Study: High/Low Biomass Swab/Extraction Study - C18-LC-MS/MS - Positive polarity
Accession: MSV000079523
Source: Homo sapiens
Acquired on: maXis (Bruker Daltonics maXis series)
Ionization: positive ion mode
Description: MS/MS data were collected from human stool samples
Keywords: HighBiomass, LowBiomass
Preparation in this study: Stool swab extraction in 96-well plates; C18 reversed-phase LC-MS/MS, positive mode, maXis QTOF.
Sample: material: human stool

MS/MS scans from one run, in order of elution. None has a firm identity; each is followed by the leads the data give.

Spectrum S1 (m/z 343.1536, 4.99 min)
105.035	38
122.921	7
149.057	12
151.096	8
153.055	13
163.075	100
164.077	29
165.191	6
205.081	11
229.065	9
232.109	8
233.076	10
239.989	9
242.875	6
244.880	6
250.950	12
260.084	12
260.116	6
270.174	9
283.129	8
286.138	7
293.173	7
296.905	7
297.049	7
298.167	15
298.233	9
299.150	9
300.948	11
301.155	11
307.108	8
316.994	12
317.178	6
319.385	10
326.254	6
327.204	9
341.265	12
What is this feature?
Main product ions: 163.075 C10H11O2+, 153.055 C8H9O3+. Likely Di(propylene glycol) dibenzoate, CC(COCC(C)OC(=O)c1ccccc1)OC(=O)c1ccccc1 or a close isomer (C20H22O5, [M+H]+). Some main peaks are unassigned, so the spectrum may be mixed.

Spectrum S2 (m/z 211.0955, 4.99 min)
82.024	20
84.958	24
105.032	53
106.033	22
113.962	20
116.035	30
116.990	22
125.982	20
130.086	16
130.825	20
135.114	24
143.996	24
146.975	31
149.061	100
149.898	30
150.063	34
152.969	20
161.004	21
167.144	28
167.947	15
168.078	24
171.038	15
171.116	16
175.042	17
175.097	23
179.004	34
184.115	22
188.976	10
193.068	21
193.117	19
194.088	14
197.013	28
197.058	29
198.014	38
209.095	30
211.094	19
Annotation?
Ion formula C11H15O4+; adduct and structure open. A better scan would help confirm this. Some main peaks are unassigned, so the spectrum may be mixed.

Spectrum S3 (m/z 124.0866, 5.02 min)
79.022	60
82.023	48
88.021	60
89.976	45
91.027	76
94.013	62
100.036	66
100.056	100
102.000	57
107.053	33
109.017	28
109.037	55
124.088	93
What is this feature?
Best ion formula, uncertain: C6H10N3+. A better scan would help confirm this. Some main peaks are unassigned, so the spectrum may be mixed.

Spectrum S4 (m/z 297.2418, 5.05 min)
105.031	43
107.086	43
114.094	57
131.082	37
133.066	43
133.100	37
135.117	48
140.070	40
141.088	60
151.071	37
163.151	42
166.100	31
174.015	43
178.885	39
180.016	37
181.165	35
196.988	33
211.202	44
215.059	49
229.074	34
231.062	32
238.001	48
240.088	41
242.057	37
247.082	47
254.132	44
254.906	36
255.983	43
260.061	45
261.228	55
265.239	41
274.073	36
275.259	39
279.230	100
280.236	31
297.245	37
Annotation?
Neutral losses: H2O to 279.230. Assigned ions: 279.230 C18H31O2+, 135.117 C10H15+, 133.100 C10H13+, 133.066 C9H9O+, 107.086 C8H11+. Best ion formula, uncertain: C18H33O3+. Some main peaks are unassigned, so the spectrum may be mixed.

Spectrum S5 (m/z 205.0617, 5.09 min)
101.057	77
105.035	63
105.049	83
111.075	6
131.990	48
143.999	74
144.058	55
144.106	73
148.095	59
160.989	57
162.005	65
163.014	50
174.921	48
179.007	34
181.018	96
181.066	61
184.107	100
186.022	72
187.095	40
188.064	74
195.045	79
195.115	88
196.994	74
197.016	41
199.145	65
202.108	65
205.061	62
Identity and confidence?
Neutral losses: C3H6 to 163.014. Best ion formula, uncertain: C13H10NaO+. This ion alone may not settle the call. Some main peaks are unassigned, so the spectrum may be mixed.

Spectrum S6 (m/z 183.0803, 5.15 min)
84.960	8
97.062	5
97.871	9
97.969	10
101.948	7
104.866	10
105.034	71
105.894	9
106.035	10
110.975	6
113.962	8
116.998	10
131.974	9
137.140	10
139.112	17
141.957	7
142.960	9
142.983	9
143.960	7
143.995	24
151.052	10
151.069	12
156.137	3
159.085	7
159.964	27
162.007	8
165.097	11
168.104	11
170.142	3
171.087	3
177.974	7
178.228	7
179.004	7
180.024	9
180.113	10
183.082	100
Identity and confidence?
Neutral losses: C6H6 to 105.034. Tentatively Benzophenone, O=C(c1ccccc1)c1ccccc1 (C13H10O, [M+H]+).

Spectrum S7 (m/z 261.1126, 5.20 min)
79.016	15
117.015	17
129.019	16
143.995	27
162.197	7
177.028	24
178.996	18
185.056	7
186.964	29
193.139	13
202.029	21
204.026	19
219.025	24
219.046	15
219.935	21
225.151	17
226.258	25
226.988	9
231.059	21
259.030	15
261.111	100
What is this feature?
Best ion formula, uncertain: C13H18NaO4+. This ion alone may not settle the call.

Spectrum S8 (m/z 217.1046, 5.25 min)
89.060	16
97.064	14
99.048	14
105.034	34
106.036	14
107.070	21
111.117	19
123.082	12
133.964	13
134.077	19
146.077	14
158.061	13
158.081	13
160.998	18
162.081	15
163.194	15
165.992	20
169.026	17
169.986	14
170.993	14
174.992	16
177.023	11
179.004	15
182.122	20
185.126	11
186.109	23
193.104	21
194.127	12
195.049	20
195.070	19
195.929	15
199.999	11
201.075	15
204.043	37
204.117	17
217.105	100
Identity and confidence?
Small ions: 107.070 C4H11O3+, 89.060 C4H9O2+. Possible markers: 89.060 (polyethylene glycol unit).

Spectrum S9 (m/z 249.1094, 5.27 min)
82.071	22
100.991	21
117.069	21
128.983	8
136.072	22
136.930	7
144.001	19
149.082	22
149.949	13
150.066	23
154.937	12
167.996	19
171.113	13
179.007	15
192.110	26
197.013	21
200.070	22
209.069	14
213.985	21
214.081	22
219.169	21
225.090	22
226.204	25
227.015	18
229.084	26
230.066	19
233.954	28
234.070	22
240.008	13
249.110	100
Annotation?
Best ion formula, uncertain: C12H18NaO4+. A better scan would help confirm this. Some main peaks are unassigned, so the spectrum may be mixed.

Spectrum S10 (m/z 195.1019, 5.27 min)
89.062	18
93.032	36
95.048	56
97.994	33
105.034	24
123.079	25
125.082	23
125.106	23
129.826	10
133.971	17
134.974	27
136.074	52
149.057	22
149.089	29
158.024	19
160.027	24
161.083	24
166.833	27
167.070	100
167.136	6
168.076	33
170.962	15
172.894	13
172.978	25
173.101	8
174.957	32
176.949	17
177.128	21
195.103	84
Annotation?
Neutral losses: C2H4 to 167.070. Main product ions: 167.070 C9H11O3+, 123.079 C8H11O+, 105.034 C7H5O+, 95.048 C6H7O+, 93.032 C6H5O+. Ion C11H15O3+, likely [M+H]+ of C11H14O3; structure open. Some main peaks are unassigned, so the spectrum may be mixed.

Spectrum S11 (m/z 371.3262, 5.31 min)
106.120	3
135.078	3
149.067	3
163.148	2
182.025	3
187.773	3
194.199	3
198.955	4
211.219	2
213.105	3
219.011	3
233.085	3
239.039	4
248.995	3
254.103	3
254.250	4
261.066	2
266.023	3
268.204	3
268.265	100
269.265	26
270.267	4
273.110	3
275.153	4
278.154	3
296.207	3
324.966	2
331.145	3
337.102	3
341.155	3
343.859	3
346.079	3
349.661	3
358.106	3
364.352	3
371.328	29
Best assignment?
Ion formula C21H43N2O3+; adduct and structure open. A better scan would help confirm this. (p = 0.97)

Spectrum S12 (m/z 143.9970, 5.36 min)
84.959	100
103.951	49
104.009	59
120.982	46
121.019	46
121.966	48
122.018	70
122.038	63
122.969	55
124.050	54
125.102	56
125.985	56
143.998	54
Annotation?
Likely inorganic or metal-containing ion. A better scan would help confirm this. (p = 0.52)

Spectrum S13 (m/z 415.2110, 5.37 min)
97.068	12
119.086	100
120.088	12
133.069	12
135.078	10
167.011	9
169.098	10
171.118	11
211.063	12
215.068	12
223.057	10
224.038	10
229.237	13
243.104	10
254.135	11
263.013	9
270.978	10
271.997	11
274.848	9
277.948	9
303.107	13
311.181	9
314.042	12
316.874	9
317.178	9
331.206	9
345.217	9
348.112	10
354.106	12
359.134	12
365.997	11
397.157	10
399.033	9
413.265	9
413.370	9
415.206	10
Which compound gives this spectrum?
Main product ions: 243.104 C15H15O3+, 171.118 C13H15+, 119.086 C9H11+. Best ion formula, uncertain: C24H31O6+. Some main peaks are unassigned, so the spectrum may be mixed.

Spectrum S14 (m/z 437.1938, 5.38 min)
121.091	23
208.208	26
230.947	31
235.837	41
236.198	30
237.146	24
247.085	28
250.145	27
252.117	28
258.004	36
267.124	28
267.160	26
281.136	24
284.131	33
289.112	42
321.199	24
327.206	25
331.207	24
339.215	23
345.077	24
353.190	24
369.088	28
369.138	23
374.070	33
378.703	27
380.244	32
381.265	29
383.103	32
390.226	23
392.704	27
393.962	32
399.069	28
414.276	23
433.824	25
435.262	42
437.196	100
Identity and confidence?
Best ion formula, uncertain: C24H30NaO6+. This ion alone may not settle the call. Some main peaks are unassigned, so the spectrum may be mixed.

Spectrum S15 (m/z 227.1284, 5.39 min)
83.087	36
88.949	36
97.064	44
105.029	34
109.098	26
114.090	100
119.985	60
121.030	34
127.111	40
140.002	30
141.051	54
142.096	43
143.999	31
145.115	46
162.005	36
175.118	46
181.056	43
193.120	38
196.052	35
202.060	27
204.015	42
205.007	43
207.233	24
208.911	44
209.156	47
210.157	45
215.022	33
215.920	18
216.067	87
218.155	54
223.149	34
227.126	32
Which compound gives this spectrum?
Best ion formula, uncertain: C12H19O4+. A better scan would help confirm this. Some main peaks are unassigned, so the spectrum may be mixed.

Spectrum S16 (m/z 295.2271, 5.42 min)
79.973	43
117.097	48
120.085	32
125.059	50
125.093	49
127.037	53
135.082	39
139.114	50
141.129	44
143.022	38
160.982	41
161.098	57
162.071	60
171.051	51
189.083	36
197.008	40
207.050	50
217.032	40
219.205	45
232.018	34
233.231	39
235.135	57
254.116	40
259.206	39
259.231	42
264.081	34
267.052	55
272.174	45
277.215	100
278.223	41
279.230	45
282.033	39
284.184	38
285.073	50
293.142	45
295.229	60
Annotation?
Neutral losses: H2O to 277.215, 2 H2O to 259.206. Main product ions: 277.215 C18H29O2+, 161.098 C11H13O+. Ion formula C18H31O3+; adduct and structure open. Some main peaks are unassigned, so the spectrum may be mixed.
